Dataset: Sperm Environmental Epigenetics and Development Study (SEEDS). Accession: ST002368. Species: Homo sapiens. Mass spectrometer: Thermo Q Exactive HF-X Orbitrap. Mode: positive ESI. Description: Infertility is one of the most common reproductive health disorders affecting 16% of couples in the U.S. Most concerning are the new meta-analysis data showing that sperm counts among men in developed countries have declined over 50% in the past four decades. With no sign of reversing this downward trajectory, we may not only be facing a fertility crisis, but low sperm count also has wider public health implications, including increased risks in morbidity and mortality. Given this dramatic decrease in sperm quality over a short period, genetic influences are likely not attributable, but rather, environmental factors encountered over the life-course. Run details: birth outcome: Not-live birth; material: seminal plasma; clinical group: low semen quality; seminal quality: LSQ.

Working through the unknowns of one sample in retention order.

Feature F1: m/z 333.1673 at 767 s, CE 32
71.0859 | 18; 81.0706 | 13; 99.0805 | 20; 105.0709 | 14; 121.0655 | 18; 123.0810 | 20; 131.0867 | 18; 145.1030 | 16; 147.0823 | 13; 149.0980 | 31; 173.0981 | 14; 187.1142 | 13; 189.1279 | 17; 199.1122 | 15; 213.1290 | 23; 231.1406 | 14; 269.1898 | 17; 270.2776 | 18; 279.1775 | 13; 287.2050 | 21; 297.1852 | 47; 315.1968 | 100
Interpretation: Ion formula probably C17H26NaO5+. Another ion of the same compound would help confirm this. The spectrum may be mixed.

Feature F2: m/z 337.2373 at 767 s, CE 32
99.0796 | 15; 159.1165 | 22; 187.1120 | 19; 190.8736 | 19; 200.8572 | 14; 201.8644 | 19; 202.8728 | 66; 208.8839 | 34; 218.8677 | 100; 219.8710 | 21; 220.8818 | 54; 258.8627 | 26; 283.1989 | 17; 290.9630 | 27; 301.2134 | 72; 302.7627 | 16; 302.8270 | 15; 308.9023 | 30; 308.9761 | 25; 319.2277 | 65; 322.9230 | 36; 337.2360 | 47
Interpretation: Neutral losses: H2O to 319.2277. Fragment formulas: 319.2277 C20H31O3+, 159.1165 C12H15+. C20H33O4+; most likely C20H32O4 as [M+H]+. No structure assigned. Some main peaks are unassigned, so the spectrum may be mixed. The spectrum may be mixed.

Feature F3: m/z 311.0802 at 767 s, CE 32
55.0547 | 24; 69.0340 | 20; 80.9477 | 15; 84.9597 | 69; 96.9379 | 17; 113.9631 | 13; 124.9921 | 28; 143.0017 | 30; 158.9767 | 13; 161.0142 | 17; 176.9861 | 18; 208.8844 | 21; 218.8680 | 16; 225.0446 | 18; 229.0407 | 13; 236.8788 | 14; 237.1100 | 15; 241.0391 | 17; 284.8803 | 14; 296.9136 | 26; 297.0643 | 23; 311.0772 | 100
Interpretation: Small ions: 69.0340 C4H5O+, 55.0547 C4H7+. No confident formula. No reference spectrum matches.

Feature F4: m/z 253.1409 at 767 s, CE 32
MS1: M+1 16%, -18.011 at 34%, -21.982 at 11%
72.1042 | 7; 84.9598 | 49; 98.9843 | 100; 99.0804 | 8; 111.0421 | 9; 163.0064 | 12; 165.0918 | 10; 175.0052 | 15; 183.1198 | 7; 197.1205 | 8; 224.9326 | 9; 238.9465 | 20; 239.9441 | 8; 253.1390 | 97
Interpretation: Small ions: 99.0804 C6H11O+. No confident formula. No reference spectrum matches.

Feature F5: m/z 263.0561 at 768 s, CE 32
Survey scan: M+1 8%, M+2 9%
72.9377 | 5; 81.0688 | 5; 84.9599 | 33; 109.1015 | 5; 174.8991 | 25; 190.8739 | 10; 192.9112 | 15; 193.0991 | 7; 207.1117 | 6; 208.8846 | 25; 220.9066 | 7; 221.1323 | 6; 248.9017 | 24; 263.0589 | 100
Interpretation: Reads as inorganic or metal-containing ion.

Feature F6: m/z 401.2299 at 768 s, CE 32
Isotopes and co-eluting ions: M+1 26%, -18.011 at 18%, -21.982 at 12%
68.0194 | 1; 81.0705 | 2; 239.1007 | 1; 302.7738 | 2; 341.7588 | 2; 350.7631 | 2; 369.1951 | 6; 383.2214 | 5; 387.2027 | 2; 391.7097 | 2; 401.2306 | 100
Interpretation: Ion formula probably C22H34NaO5+. A better scan would help confirm this.

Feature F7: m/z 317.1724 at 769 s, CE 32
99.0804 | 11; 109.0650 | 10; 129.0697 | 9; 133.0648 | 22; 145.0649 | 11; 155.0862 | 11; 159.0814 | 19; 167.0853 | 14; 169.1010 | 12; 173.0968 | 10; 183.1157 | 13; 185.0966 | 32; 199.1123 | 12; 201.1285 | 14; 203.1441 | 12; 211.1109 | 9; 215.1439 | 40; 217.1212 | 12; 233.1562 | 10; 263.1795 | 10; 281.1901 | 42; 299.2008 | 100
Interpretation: Ion formula probably C17H26NaO4+. A better scan would help confirm this. The spectrum may be mixed.

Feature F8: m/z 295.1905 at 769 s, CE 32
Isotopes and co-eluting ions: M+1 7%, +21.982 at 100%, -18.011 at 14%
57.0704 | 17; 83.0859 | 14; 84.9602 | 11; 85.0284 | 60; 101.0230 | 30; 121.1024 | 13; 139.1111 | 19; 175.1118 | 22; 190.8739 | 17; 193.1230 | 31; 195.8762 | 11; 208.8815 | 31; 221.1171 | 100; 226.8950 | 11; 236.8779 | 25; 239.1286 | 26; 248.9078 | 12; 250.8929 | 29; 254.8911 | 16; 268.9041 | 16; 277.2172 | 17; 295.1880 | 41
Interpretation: Neutral losses: C4H8 to 239.1286. Assigned ions: 221.1171 C13H17O3+, 193.1230 C12H17O2+, 85.0284 C4H5O2+. C17H27O4+; most likely C17H26O4 as [M+H]+. No structure assigned.

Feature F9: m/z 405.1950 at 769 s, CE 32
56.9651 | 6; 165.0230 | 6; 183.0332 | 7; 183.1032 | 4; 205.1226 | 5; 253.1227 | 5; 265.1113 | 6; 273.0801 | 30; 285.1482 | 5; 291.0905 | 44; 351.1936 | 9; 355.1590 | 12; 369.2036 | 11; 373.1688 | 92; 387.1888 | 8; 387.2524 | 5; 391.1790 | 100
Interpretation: Neutral losses: CH4O to 373.1688. Tentative formulas, best first: C20H29N4O3S+ (score 0.27, explains 72%). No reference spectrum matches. The spectrum may be mixed.

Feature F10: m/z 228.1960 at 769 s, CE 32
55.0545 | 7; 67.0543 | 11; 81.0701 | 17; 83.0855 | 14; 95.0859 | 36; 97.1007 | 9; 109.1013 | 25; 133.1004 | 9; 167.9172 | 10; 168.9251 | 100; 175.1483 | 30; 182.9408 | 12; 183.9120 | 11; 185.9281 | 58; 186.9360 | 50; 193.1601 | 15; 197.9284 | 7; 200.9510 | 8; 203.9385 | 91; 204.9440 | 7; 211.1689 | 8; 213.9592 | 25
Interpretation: Fragment formulas: 175.1483 C13H19+, 109.1013 C8H13+, 95.0859 C7H11+, 81.0701 C6H9+. Ion formula probably C13H26NO2+. Some main peaks are unassigned, so the spectrum may be mixed. The spectrum may be mixed.

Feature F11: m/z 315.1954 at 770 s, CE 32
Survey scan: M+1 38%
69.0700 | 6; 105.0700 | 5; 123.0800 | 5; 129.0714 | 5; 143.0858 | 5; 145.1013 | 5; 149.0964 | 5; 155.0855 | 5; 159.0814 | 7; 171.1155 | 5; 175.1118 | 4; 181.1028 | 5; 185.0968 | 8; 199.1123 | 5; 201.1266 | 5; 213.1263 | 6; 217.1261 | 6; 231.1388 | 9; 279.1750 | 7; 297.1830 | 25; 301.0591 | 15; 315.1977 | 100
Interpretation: Neutral losses: 2 H2O to 279.1750. Small ions: 155.0855 C12H11+, 105.0700 C8H9+, 69.0700 C5H9+. No confident formula. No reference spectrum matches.

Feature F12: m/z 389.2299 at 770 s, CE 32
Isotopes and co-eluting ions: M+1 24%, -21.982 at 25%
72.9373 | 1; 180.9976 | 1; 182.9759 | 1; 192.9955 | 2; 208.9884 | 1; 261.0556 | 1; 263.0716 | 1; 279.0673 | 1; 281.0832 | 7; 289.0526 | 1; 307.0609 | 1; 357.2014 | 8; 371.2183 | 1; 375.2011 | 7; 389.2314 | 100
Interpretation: Ion formula C21H34NaO5+; adduct and structure open. A better scan would help confirm this.

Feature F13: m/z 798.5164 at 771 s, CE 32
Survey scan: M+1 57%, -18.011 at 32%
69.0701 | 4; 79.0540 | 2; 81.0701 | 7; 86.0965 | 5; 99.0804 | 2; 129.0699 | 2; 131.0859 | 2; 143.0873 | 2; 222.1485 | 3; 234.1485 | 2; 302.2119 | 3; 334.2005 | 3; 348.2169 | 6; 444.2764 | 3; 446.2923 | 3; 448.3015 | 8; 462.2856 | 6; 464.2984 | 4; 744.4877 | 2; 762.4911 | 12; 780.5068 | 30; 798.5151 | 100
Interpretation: Neutral losses: H2O to 780.5068. Small ions: 86.0965 C5H12N+, 81.0701 C6H9+, 69.0701 C5H9+. Often a marker: 86.0965 (leucine or isoleucine immonium); isomers are possible. No confident formula. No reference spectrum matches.

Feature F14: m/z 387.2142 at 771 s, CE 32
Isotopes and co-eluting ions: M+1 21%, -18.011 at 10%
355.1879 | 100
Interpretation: Neutral losses: CH4O to 355.1879. Ion formula C21H32NaO5+; adduct and structure open. A better scan would help confirm this.

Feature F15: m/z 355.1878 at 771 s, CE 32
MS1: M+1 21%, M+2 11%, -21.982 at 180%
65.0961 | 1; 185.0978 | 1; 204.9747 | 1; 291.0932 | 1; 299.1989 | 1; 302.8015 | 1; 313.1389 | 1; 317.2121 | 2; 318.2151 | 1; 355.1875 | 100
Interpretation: Ion formula probably C20H28NaO4+. A better scan would help confirm this.

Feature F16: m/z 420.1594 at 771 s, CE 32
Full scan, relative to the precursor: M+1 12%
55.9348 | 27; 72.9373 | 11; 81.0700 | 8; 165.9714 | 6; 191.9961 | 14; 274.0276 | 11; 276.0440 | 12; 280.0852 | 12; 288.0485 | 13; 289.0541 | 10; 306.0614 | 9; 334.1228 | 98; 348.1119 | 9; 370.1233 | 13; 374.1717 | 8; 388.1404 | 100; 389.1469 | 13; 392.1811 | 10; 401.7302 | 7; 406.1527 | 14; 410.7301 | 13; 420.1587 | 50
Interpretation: Probably not a sample metabolite as such: iron adduct ion, FeC18H35NO4Cl+.

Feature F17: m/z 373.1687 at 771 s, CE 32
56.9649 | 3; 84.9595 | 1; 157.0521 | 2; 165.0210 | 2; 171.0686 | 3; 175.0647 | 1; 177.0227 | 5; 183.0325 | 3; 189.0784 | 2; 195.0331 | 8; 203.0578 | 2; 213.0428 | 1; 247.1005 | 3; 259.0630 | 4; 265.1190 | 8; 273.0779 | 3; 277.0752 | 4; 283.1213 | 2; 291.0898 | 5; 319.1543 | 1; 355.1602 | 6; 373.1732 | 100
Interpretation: Probably not a sample metabolite as such: calcium adduct ion, CaC17H32NO3Cl+. The spectrum may be mixed.

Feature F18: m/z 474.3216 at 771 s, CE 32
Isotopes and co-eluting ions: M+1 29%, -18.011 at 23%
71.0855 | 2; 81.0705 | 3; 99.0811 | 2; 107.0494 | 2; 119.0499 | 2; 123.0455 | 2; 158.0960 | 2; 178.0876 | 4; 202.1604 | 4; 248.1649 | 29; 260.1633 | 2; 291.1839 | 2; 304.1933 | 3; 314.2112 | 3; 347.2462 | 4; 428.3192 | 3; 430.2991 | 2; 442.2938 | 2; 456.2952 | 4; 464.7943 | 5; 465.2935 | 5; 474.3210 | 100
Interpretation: Ion formula probably C28H44NO5+. A better scan would help confirm this.

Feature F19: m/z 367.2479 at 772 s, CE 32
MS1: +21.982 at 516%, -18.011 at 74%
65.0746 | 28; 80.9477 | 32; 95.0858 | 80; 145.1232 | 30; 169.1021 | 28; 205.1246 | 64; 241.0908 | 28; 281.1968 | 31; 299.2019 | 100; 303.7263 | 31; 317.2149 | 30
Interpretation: Main product ions: 299.2019 C20H27O2+, 145.1232 C8H17O2+, 95.0858 C7H11+. Ion formula probably C21H35O5+.

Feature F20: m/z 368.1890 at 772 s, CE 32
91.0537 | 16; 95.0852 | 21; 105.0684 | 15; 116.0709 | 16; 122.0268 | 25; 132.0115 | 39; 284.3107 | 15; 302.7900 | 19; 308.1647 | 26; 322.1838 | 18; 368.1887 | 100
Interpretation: Neutral losses: CH2O2 to 322.1838. Peaks explained: 132.0115 C4H6NO2S+, 122.0268 C3H8NO2S+, 95.0852 C7H11+. Ion formula probably C19H30NO4S+.

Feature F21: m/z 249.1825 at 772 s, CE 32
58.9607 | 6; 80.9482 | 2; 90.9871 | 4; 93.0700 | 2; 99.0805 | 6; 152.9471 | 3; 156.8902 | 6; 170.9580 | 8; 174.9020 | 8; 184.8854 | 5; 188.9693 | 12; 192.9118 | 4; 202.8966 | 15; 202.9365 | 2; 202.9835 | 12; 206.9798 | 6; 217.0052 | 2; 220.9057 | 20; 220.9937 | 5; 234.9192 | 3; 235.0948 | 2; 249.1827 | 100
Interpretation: Reads as inorganic or metal-containing ion. The spectrum may be mixed.

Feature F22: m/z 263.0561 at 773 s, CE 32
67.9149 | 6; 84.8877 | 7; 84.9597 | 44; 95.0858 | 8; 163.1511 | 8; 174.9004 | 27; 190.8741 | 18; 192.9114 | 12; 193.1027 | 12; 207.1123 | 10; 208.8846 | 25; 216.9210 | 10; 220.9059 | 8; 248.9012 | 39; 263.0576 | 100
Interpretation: Reads as inorganic or metal-containing ion.
